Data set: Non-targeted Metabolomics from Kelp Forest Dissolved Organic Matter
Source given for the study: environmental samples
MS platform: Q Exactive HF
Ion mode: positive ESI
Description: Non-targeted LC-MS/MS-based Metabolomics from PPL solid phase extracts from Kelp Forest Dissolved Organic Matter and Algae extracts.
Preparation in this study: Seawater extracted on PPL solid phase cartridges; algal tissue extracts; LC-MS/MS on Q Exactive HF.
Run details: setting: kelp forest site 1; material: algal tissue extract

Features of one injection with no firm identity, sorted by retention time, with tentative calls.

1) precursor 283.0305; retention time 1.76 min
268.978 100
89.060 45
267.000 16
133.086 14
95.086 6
Reads as inorganic or metal-containing ion. This scan alone may not settle the call. (p = 0.78)

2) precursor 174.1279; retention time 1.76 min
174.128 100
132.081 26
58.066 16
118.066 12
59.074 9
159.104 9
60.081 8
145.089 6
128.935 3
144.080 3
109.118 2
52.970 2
Losses from the precursor: C3H6 to 132.081, C4H8 to 118.066. Peaks explained: 144.080 C10H10N+, 132.081 C9H10N+, 118.066 C8H8N+, 60.081 C3H10N+, 58.066 C3H8N+. Ion C12H16N+, likely [M+H]+ of C12H15N; structure open. (p = 0.79).
Candidates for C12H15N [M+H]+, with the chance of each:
2,2,4-Trimethyl-1,2-dihydroquinoline, CC1=CC(C)(C)Nc2ccccc21: 0.27
other: 0.73

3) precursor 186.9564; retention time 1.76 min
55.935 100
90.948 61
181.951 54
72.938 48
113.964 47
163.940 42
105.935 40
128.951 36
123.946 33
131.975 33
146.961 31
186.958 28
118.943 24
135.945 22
Reads as inorganic or metal-containing ion. (p = 0.80)

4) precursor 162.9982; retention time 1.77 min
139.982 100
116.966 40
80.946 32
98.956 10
Reads as inorganic or metal-containing ion. (p = 0.80)

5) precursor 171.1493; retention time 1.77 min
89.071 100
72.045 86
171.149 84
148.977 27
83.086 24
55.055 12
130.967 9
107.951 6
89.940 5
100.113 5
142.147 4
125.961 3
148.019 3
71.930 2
Peaks explained: 89.071 C3H9N2O+, 83.086 C6H11+, 72.045 C3H6NO+. Ion C9H19N2O+, likely [M+H]+ of C9H18N2O; structure open. (p = 0.89).
Candidates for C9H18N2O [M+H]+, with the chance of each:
3-Cyclohexyl-1,1-dimethylurea, CN(C)C(=O)NC1CCCCC1: 0.14
other: 0.86

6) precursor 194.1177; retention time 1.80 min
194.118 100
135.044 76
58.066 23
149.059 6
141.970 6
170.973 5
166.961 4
Losses from the precursor: C3H9N to 135.044. Fragment formulas: 135.044 C8H7O2+, 58.066 C3H8N+. Tentatively (4-carboxyphenyl)methyl-trimethylazanium, C[N+](C)(C)Cc1ccc(C(=O)O)cc1 (C11H16NO2, [M]+). (p = 0.56).
Candidates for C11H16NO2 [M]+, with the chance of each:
(4-carboxyphenyl)methyl-trimethylazanium, C[N+](C)(C)Cc1ccc(C(=O)O)cc1: 0.56
(3-carboxyphenyl)methyl-trimethylazanium, C[N+](C)(C)Cc1cccc(C(=O)O)c1: 0.06
other: 0.38

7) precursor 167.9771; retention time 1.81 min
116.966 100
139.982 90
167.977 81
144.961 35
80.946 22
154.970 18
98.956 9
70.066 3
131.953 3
Reads as inorganic or metal-containing ion. (p = 0.80)

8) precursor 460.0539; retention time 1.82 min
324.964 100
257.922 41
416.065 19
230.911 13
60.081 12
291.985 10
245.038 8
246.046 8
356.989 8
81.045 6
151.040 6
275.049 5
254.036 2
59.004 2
Losses from the precursor: CO2 to 416.065. Small ions: 81.045 C4H5N2+.

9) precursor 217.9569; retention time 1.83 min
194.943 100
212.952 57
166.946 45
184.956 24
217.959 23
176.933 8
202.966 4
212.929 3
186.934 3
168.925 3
Reads as inorganic or metal-containing ion. (p = 0.80)

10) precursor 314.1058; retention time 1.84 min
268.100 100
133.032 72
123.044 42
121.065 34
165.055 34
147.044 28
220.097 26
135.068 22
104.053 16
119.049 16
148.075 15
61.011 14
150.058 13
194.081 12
Losses from the precursor: CH2O2 to 268.100. Fragments: 268.100 C13H18NO3S+, 165.055 C9H9O3+, 147.044 C9H7O2+, 133.032 C5H9O2S+, 123.044 C7H7O2+, 121.065 C8H9O+. [M+H]+ of C14H19NO5S, probably CSCCC(NC(Cc1ccc(O)cc1)C(=O)O)C(=O)O. Class: Carboxylic acids and derivatives. (p = 0.70).
Candidates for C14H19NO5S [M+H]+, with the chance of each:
CSCCC(NC(Cc1ccc(O)cc1)C(=O)O)C(=O)O: 0.70
other: 0.30

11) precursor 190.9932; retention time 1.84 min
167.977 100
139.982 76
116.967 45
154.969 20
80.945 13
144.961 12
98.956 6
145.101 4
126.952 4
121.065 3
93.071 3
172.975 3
Reads as inorganic or metal-containing ion. (p = 0.80)

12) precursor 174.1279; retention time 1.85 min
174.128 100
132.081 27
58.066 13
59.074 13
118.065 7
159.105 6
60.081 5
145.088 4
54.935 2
Losses from the precursor: C3H6 to 132.081, C4H8 to 118.065. Main product ions: 132.081 C9H10N+, 118.065 C8H8N+, 60.081 C3H10N+, 58.066 C3H8N+. Ion C12H16N+, likely [M+H]+ of C12H15N; structure open. (p = 0.79).
Candidates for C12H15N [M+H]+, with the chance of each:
2,2,4-Trimethyl-1,2-dihydroquinoline, CC1=CC(C)(C)Nc2ccccc21: 0.27
other: 0.73

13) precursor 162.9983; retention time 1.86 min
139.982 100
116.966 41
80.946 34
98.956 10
Reads as inorganic or metal-containing ion. (p = 0.80)

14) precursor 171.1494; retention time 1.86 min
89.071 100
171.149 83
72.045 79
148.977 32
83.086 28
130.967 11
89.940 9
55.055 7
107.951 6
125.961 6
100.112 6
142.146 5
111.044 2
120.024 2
Ion C9H19N2O+, likely [M+H]+ of C9H18N2O; structure open. (p = 0.88).
Candidates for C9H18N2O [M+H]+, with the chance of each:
3-Cyclohexyl-1,1-dimethylurea, CN(C)C(=O)NC1CCCCC1: 0.38
other: 0.62

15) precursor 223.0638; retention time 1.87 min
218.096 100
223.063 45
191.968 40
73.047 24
Ion formula probably C8H15O5S+. This scan alone may not settle the call. Some main peaks are unassigned, so the spectrum may be mixed.

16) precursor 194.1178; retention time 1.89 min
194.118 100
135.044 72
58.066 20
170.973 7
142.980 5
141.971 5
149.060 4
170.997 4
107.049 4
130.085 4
Losses from the precursor: C3H9N to 135.044. Fragments: 135.044 C8H7O2+, 58.066 C3H8N+. Tentatively (4-carboxyphenyl)methyl-trimethylazanium, C[N+](C)(C)Cc1ccc(C(=O)O)cc1 (C11H16NO2, [M]+). (p = 0.56).
Candidates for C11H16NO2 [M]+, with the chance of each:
(4-carboxyphenyl)methyl-trimethylazanium, C[N+](C)(C)Cc1ccc(C(=O)O)cc1: 0.56
(3-carboxyphenyl)methyl-trimethylazanium, C[N+](C)(C)Cc1cccc(C(=O)O)c1: 0.06
other: 0.38

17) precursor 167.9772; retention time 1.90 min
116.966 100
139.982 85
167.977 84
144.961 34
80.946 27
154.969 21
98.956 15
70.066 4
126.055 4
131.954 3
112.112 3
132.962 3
Reads as inorganic or metal-containing ion. (p = 0.80)

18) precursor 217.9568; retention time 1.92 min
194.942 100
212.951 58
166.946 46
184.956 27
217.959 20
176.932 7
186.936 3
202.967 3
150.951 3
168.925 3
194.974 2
Reads as inorganic or metal-containing ion. (p = 0.80)

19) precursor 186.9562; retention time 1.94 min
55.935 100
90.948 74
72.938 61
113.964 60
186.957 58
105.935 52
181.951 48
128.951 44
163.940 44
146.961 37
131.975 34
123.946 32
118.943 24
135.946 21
Reads as inorganic or metal-containing ion. (p = 0.80)

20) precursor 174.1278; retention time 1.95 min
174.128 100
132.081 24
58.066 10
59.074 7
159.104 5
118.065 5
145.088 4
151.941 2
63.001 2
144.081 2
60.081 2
Losses from the precursor: C3H6 to 132.081, C4H8 to 118.065. Assigned ions: 144.081 C10H10N+, 132.081 C9H10N+, 118.065 C8H8N+, 60.081 C3H10N+, 58.066 C3H8N+. [M+H]+ of C12H15N, probably 2,2,4-Trimethyl-1,2-dihydroquinoline, CC1=CC(C)(C)Nc2ccccc21. (p = 0.77).
Candidates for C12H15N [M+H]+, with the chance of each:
2,2,4-Trimethyl-1,2-dihydroquinoline, CC1=CC(C)(C)Nc2ccccc21: 0.77
other: 0.23

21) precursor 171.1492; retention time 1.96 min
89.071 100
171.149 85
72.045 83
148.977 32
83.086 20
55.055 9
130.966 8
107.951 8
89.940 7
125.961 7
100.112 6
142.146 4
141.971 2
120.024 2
Peaks explained: 89.071 C3H9N2O+, 83.086 C6H11+, 72.045 C3H6NO+, 55.055 C4H7+. Ion C9H19N2O+, likely [M+H]+ of C9H18N2O; structure open. (p = 0.88).
Candidates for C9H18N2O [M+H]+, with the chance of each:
3-Cyclohexyl-1,1-dimethylurea, CN(C)C(=O)NC1CCCCC1: 0.38
other: 0.62

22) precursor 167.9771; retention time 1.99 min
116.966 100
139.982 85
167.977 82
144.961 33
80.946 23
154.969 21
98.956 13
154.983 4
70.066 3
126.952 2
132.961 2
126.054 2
Reads as inorganic or metal-containing ion. (p = 0.80)

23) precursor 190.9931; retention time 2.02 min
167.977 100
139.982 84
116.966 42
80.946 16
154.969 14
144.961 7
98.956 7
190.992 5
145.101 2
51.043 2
Reads as inorganic or metal-containing ion. (p = 0.80)

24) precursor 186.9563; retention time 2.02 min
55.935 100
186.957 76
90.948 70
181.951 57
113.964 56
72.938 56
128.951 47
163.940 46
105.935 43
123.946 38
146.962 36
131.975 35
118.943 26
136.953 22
Reads as inorganic or metal-containing ion. (p = 0.80)

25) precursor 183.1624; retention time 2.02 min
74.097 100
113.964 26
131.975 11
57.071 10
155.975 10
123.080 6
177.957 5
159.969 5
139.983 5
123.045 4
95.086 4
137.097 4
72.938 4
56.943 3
Small ions: 74.097 C4H12N+.

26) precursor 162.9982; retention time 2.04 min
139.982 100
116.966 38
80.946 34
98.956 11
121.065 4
Reads as inorganic or metal-containing ion. (p = 0.80)

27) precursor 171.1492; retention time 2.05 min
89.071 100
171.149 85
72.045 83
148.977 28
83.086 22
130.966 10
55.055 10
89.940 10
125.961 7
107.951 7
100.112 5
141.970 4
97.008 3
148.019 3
Peaks explained: 100.112 C6H14N+, 89.071 C3H9N2O+, 83.086 C6H11+, 72.045 C3H6NO+, 55.055 C4H7+. Ion C9H19N2O+, likely [M+H]+ of C9H18N2O; structure open. (p = 0.88).
Candidates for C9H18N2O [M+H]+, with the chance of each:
3-Cyclohexyl-1,1-dimethylurea, CN(C)C(=O)NC1CCCCC1: 0.39
other: 0.61

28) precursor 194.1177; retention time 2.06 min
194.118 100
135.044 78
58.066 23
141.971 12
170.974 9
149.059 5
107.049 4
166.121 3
Losses from the precursor: C3H9N to 135.044. Fragments: 149.059 C9H9O2+, 135.044 C8H7O2+, 107.049 C7H7O+, 58.066 C3H8N+. Tentatively (4-carboxyphenyl)methyl-trimethylazanium, C[N+](C)(C)Cc1ccc(C(=O)O)cc1 (C11H16NO2, [M]+). (p = 0.56).
Candidates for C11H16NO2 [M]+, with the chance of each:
(4-carboxyphenyl)methyl-trimethylazanium, C[N+](C)(C)Cc1ccc(C(=O)O)cc1: 0.56
(3-carboxyphenyl)methyl-trimethylazanium, C[N+](C)(C)Cc1cccc(C(=O)O)c1: 0.06
other: 0.38

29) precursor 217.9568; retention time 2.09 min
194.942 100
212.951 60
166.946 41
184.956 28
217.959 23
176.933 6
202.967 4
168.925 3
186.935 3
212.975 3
Reads as inorganic or metal-containing ion. (p = 0.80)
